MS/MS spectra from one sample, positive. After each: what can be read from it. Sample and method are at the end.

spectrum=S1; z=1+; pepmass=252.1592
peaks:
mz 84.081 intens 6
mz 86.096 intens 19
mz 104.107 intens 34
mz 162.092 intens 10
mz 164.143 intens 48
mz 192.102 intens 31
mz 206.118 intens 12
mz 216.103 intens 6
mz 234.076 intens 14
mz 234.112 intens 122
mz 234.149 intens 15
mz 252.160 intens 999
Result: Fragments with one fitting formula: 164.143 C11H18N+, 104.107 C5H14NO+, 86.096 C5H12N+. Often a marker: 104.107 (choline), 86.096 (leucine or isoleucine immonium); isomers are possible. Formula: undetermined. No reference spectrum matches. It comes off at 124 s.

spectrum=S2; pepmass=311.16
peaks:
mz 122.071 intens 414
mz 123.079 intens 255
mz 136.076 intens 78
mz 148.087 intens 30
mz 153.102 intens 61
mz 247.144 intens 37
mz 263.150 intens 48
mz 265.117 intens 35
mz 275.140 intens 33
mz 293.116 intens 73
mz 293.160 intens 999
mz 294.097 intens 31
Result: Reads as metal adduct ion. It comes off at 120 s.

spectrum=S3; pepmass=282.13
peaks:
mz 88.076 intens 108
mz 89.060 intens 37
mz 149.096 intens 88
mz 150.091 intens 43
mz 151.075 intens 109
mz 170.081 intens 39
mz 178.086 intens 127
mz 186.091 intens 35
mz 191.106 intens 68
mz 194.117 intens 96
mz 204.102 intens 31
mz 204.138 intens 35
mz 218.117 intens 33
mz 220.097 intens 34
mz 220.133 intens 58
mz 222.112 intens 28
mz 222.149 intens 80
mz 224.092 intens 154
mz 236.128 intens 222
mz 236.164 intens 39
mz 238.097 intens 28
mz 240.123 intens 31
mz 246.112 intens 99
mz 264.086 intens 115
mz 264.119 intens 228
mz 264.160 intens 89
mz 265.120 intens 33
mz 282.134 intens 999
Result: Fragments with one fitting formula: 170.081 C8H12NO3+, 89.060 C4H9O2+, 88.076 C4H10NO+. Often a marker: 89.060 (polyethylene glycol unit); isomers are possible. Formula: undetermined. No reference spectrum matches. It comes off at 125 s.

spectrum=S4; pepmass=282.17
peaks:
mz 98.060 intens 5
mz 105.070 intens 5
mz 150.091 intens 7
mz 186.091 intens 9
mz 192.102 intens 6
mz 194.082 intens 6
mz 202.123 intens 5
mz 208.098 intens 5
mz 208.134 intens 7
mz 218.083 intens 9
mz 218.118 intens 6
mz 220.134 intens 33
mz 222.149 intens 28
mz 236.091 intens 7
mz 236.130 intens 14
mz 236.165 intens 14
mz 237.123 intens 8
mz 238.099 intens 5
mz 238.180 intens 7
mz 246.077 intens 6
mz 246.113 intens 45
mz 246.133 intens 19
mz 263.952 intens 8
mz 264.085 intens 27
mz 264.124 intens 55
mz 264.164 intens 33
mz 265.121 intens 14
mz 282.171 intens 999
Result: Fragments with one fitting formula: 150.091 C9H12NO+, 105.070 C8H9+, 98.060 C5H8NO+. Formula: undetermined. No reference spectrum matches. It comes off at 128 s.

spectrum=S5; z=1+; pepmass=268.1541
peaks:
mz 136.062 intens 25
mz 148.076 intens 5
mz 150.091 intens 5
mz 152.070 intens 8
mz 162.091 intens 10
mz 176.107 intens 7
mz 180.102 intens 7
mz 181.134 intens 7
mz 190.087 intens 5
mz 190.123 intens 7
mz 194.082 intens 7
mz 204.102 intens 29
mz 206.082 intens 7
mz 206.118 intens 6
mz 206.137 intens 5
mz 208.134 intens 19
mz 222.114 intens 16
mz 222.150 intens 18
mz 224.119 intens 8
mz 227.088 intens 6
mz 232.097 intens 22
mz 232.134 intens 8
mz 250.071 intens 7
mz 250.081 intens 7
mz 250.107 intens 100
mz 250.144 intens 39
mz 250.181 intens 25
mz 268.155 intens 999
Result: Fragments with one fitting formula: 152.070 C8H10NO2+, 150.091 C9H12NO+, 136.062 C5H6N5+. Often a marker: 136.062 (protonated adenine); isomers are possible. Formula: undetermined. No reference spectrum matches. It comes off at 127 s.

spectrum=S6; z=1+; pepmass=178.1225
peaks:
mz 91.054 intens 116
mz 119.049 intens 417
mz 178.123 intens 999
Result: Fragments with one fitting formula: 91.054 C7H7+. Often a marker: 91.054 (benzyl or tropylium); isomers are possible. Formula: undetermined. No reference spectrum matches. It comes off at 126 s.

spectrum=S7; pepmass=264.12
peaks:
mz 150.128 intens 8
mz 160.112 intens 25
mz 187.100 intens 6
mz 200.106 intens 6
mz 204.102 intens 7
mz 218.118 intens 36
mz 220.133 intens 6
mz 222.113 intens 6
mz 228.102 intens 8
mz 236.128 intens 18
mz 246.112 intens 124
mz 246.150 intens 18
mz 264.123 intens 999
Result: Fragments with one fitting formula: 150.128 C10H16N+. Formula: undetermined. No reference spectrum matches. It comes off at 117 s.

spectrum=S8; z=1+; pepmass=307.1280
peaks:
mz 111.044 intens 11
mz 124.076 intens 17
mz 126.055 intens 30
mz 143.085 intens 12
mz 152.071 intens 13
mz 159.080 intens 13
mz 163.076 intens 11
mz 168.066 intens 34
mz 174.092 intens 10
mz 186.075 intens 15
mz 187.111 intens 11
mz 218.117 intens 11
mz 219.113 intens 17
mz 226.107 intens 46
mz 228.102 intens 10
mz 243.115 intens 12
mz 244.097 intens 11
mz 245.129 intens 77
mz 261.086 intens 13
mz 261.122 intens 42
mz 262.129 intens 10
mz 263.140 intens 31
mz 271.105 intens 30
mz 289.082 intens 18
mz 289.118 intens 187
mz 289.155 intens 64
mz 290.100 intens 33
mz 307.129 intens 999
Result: Fragments with one fitting formula: 168.066 C8H10NO3+, 152.071 C8H10NO2+, 143.085 C11H11+, 126.055 C6H8NO2+, 124.076 C7H10NO+, 111.044 C6H7O2+. Formula: undetermined. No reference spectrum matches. It comes off at 131 s.

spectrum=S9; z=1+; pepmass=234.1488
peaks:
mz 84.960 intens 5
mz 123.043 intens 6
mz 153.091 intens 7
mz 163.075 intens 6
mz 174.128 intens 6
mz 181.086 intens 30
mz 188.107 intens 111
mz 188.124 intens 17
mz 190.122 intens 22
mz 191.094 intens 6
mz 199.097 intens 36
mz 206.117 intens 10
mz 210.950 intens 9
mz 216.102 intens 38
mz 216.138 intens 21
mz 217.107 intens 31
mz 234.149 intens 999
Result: Fragments with one fitting formula: 174.128 C12H16N+. Formula: undetermined. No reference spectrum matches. It comes off at 123 s.

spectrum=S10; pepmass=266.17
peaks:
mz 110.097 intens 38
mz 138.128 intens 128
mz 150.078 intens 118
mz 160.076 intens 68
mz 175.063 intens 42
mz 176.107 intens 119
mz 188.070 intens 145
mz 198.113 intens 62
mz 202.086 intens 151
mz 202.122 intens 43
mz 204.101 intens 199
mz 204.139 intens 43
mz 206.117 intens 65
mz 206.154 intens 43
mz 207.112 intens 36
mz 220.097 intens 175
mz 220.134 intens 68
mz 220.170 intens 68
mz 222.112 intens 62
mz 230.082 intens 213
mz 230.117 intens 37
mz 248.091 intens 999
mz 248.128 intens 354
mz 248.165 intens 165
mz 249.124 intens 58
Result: Fragments with one fitting formula: 138.128 C9H16N+. Formula: undetermined. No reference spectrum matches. It comes off at 129 s.

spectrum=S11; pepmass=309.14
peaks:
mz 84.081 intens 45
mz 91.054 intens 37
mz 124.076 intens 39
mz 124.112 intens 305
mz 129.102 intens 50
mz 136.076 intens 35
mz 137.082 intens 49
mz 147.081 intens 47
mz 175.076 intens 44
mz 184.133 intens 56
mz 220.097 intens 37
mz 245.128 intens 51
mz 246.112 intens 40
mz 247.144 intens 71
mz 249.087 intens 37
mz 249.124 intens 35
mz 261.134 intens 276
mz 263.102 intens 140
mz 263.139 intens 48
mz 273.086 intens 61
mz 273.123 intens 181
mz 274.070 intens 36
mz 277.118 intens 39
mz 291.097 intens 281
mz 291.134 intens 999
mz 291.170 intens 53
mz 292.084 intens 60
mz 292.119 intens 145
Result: Fragments with one fitting formula: 129.102 C6H13N2O+, 124.112 C8H14N+. Formula: undetermined. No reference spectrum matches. It comes off at 120 s.

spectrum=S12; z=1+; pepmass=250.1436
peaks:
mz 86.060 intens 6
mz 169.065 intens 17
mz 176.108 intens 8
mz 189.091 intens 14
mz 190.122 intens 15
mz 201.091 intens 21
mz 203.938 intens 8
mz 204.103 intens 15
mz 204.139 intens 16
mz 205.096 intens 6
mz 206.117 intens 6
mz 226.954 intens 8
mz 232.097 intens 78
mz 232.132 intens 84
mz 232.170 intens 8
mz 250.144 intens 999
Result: Fragments with one fitting formula: 86.060 C4H8NO+. Formula: undetermined. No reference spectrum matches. It comes off at 130 s.

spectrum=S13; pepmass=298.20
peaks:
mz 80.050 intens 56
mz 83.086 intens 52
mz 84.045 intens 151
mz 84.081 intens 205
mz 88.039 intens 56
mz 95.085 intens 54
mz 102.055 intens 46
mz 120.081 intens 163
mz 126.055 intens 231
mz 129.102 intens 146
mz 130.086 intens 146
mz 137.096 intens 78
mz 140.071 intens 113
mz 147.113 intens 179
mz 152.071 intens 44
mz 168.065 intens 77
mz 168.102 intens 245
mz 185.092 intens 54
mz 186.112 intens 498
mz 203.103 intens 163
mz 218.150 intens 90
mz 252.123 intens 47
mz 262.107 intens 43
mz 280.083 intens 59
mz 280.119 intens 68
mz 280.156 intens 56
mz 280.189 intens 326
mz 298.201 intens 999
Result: Fragments with one fitting formula: 168.065 C8H10NO3+, 152.071 C8H10NO2+, 147.113 C6H15N2O2+, 140.071 C7H10NO2+, 137.096 C9H13O+, 130.086 C6H12NO2+, 126.055 C6H8NO2+, 120.081 C8H10N+, 102.055 C4H8NO2+, 95.085 C7H11+, 88.039 C3H6NO2+, 84.081 C5H10N+, 84.045 C4H6NO+, 83.086 C6H11+, 80.050 C5H6N+. Often a marker: 120.081 (phenylalanine immonium), 84.081 (lysine or pipecolate immonium), 84.045 (glutamate or glutamine fragment); isomers are possible. Formula: undetermined. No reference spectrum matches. It comes off at 126 s.

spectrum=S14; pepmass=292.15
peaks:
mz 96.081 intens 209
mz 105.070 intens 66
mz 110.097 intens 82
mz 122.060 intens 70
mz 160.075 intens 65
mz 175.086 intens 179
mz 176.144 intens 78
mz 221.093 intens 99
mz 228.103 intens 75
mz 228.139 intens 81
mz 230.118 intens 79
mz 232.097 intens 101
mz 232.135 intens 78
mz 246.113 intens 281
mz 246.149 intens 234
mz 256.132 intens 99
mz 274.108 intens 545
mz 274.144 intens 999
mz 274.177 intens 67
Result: Fragments with one fitting formula: 105.070 C8H9+, 96.081 C6H10N+. Formula: undetermined. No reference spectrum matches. It comes off at 130 s.

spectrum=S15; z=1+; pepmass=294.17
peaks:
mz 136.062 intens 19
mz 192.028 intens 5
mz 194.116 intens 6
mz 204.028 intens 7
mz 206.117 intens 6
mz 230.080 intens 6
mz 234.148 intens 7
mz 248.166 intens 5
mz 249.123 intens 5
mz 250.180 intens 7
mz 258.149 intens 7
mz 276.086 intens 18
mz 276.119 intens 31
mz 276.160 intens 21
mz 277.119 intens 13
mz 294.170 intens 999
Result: Fragments with one fitting formula: 136.062 C5H6N5+. Often a marker: 136.062 (protonated adenine); isomers are possible. Formula: undetermined. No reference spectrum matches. It comes off at 129 s.

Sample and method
Source given for the study: environmental samples
MS platform: Q Exactive
Extract: PPL solid phase extraction
Material: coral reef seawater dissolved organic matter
Setting: coral reef
Title: Coral Reef DOM - HRAMP
